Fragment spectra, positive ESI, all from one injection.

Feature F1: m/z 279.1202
{279.1243, 1322} | {248.9226, 724} | {246.7561, 800} | {149.0233, 10000} <C8H5O3+>
What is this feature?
Tentative composition C13H20NaO5+. Another ion of the same compound would help confirm this. The spectrum may be mixed. RT = 26.4 min CE 30.

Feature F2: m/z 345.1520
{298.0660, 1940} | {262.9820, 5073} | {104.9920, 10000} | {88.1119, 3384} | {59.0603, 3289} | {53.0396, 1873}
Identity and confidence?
Low-mass fragments fit 88.1119 C5H14N+, 59.0603 C2H7N2+. No confident formula. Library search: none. The spectrum may be mixed. RT = 26.4 min CE 30.

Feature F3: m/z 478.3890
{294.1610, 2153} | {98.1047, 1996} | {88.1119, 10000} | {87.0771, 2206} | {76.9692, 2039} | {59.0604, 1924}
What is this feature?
Tentative composition C29H52NO4+. A better scan would help confirm this. Much of the strong signal is not assigned to this ion. The spectrum may be mixed. RT = 26.4 min CE 30.

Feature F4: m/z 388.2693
{150.8596, 1510} | {107.9797, 2029} | {88.1120, 10000} <C5H14N+> | {59.6122, 1582} | {50.2254, 1558}
Best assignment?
Tentative composition C20H38NO6+. Another ion of the same compound would help confirm this. RT = 26.4 min CE 30.

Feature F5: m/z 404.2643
{258.2970, 2842} | {164.2756, 2839} | {112.1181, 3000} | {88.1119, 10000} <C5H14N+>
Best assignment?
Tentative composition C20H38NO7+. Another ion of the same compound would help confirm this. RT = 26.4 min CE 30.

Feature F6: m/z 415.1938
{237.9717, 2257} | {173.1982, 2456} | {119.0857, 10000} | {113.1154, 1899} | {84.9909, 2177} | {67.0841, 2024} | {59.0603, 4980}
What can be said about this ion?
Low-mass fragments fit 119.0857 C9H11+, 59.0603 C2H7N2+. No confident formula. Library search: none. The spectrum may be mixed. RT = 26.4 min CE 30.

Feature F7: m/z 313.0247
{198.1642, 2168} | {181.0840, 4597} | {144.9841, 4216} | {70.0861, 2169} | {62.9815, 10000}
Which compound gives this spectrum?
Likely inorganic or metal-containing ion. The spectrum may be mixed. RT = 26.4 min CE 30.

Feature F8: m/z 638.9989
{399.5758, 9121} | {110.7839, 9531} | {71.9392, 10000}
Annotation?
Likely inorganic or metal-containing ion. A better scan would help confirm this. RT = 26.4 min CE 30.

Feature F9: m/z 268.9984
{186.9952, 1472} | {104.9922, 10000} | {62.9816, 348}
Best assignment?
Probably not a sample metabolite as such: salt cluster ion, C6H9O6Na4+. RT = 26.4 min CE 30.

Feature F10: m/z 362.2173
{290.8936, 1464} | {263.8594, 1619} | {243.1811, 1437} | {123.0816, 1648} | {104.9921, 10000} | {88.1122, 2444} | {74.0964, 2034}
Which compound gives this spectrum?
Low-mass fragments fit 88.1122 C5H14N+, 74.0964 C4H12N+. No confident formula. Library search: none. RT = 26.4 min CE 30.

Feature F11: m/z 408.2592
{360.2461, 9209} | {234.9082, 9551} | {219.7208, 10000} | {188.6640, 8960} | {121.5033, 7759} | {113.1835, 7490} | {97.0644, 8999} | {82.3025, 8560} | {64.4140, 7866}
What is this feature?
Tentative composition C19H38NO8+. A better scan would help confirm this. Much of the strong signal is not assigned to this ion. RT = 26.4 min CE 30.

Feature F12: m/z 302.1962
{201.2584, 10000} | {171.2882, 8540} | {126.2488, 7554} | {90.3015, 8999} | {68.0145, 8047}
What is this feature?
Tentative composition C15H28NO5+. A better scan would help confirm this. Much of the strong signal is not assigned to this ion. RT = 26.4 min CE 30.

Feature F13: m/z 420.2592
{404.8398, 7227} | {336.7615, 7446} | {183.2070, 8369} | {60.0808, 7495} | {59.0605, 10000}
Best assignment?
Tentative composition C20H38NO8+. A better scan would help confirm this. Much of the strong signal is not assigned to this ion. RT = 26.4 min CE 30.

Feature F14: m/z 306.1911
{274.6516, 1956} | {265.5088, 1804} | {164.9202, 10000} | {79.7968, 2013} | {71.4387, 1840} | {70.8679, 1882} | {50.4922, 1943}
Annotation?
Tentative composition C14H28NO6+. A better scan would help confirm this. Much of the strong signal is not assigned to this ion. RT = 26.4 min CE 30.

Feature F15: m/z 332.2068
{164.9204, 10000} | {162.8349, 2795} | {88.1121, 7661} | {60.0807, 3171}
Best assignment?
Tentative composition C16H30NO6+. Another ion of the same compound would help confirm this. Much of the strong signal is not assigned to this ion. RT = 26.4 min CE 30.

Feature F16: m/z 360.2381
{145.4112, 5122} | {88.1120, 10000} <C5H14N+> | {84.9307, 4087}
What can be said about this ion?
Tentative composition C18H34NO6+. A better scan would help confirm this. RT = 26.5 min CE 30.

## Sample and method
Species: Caenorhabditis elegans
MS platform: Thermo Orbitrap ID-X Tribrid
Sample: method: positive mode lipidomics, C18; genotype: osm-8(dr170) mutant; medium: NGM plates with OP50, 51 mM NaCl; material: whole worms (day 1 adults); time: day 1 adult; chromatography: Reversed phase; Thermo Accucore Vanquish C18+ UHPLC (100 x 2.1mm, 1.5um)
Project: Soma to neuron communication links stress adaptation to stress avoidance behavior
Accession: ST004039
